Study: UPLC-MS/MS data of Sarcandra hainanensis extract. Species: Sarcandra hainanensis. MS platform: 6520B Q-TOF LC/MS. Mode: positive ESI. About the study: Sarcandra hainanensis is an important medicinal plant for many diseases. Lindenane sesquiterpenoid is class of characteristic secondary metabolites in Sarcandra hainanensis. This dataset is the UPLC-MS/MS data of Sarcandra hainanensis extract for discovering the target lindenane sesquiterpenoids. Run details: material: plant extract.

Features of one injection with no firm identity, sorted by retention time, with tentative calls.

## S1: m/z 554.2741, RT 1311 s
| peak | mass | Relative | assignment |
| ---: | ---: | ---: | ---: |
| 1 | 183.080 | 1.00 | C13H11O+ |
| 2 | 155.082 | 0.53 |  |
| 3 | 227.105 | 0.42 | C15H15O2+ |
| 4 | 225.090 | 0.34 | C15H13O2+ |
| 5 | 199.110 | 0.33 | C14H15O+ |
| 6 | 197.095 | 0.32 | C14H13O+ |
| 7 | 243.099 | 0.21 | C15H15O3+ |
| 8 | 201.089 | 0.18 | C13H13O2+ |
| 9 | 111.093 | 0.17 |  |
| 10 | 184.085 | 0.14 |  |
| 11 | 169.097 | 0.13 |  |
| 12 | 215.106 | 0.10 | C14H15O2+ |
| 13 | 200.114 | 0.10 |  |
| 14 | 226.094 | 0.09 |  |
| 15 | 145.102 | 0.09 | C11H13+ |
| 16 | 185.092 | 0.08 |  |
| 17 | 228.105 | 0.08 | C7H18NO7+ |
| 18 | 107.090 | 0.08 |  |
-> Likely formula C31H36O8 ([M+NH4]+, ion C31H40NO8+). (p = 0.89)

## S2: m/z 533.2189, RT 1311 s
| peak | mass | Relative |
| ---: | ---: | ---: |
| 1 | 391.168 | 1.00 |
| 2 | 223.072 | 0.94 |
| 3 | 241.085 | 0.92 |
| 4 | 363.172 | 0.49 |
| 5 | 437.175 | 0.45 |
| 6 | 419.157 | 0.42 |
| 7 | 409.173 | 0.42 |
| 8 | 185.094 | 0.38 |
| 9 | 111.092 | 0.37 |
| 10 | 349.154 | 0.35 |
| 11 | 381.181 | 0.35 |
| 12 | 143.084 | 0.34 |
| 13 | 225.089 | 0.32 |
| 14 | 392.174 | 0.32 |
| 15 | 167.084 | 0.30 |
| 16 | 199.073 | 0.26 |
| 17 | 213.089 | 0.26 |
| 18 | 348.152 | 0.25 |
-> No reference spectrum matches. Formula: undetermined. By mass alone: 111.092 C6H11N2+.

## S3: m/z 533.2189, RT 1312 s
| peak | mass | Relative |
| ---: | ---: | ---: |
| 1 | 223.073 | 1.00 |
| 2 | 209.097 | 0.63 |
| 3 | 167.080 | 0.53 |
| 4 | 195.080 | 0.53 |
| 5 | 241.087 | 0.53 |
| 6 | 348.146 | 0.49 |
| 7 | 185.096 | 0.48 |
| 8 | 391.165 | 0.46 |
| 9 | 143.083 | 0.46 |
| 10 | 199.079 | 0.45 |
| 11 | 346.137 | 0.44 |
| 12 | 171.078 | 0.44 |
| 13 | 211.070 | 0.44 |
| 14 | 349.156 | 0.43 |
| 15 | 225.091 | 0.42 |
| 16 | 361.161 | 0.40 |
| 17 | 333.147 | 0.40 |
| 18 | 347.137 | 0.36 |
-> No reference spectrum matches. Formula: undetermined.

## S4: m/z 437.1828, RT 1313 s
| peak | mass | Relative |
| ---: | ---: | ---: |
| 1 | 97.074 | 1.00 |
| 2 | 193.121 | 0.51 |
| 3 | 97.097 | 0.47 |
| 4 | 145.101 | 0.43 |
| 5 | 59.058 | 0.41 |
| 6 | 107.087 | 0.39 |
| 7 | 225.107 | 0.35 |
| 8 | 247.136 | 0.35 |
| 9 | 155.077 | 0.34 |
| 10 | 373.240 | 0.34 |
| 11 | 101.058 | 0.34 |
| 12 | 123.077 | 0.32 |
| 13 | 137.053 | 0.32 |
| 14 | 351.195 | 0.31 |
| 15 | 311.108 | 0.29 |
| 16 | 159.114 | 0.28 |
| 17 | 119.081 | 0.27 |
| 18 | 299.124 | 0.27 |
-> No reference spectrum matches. Formula: undetermined. By mass alone: 145.101 C11H13+.

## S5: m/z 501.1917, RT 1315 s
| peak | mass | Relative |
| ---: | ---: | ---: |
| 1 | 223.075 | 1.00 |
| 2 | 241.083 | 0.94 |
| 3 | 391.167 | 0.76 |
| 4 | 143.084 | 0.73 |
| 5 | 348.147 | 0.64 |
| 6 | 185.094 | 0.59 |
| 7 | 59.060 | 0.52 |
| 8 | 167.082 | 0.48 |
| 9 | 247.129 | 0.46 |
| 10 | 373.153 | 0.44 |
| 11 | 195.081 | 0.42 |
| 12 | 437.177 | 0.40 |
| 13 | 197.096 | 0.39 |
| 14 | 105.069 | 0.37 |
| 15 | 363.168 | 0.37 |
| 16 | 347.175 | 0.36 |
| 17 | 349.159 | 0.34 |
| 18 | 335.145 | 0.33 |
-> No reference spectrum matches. Formula: undetermined. Precursor loses CH2O2 + H2O to 437.177. By mass alone: 105.069 C8H9+, 59.060 C2H7N2+.

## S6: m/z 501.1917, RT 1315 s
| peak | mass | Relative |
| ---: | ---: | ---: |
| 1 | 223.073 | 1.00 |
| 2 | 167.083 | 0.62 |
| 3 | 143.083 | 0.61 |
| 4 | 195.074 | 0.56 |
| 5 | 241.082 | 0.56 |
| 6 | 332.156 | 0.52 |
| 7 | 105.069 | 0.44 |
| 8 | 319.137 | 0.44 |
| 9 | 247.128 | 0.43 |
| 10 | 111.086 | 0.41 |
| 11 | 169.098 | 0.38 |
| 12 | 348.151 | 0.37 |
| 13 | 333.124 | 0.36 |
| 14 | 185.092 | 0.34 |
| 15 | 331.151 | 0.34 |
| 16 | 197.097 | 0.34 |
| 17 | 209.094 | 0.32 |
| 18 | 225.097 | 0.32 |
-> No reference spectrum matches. Formula: undetermined.

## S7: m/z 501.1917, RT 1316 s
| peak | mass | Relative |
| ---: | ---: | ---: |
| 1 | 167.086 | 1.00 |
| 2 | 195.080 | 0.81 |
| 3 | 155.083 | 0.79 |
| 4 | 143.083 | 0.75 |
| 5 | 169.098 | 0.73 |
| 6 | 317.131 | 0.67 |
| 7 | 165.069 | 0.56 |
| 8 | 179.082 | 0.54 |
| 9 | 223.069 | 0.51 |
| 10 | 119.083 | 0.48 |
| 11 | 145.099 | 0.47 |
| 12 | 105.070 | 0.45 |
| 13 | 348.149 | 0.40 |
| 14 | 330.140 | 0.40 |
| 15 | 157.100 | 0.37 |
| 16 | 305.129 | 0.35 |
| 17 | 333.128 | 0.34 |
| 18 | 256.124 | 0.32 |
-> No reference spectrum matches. Formula: undetermined. By mass alone: 157.100 C12H13+, 105.070 C8H9+.

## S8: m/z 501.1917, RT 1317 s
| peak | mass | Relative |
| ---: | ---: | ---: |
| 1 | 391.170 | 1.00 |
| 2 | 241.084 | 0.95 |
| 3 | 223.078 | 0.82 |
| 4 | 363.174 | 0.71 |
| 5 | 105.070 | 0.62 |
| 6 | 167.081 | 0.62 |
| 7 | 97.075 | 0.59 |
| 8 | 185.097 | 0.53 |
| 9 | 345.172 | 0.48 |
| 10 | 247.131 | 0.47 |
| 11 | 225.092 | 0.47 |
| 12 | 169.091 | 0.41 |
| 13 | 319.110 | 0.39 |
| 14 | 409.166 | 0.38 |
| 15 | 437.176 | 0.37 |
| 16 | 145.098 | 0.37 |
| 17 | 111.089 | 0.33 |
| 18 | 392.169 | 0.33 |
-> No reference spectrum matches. Formula: undetermined. Precursor loses CH2O2 + H2O to 437.176. By mass alone: 105.070 C8H9+.
